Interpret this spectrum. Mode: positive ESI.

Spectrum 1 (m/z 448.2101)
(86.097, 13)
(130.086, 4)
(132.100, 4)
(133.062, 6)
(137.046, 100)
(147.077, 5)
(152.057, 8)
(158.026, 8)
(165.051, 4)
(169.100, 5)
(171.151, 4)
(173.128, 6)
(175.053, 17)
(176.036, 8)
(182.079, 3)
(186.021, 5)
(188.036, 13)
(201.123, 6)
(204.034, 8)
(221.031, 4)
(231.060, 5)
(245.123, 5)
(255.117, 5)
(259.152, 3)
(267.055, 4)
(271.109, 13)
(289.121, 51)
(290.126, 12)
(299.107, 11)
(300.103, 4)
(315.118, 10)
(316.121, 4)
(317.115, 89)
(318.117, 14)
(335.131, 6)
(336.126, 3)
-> Small ions: 137.046 C5H5N4O+, 86.097 C5H12N+. It comes off at 59 s.

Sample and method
Organism or sample type: Kyphosus hawaiiensis
MS platform: maXis
Study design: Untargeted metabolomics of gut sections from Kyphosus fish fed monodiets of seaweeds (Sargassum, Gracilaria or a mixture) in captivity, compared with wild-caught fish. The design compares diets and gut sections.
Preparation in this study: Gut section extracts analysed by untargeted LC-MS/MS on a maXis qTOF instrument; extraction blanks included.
Treatment: wild diet
Setting: wild-caught
Material: gut (foregut or midgut)
Study: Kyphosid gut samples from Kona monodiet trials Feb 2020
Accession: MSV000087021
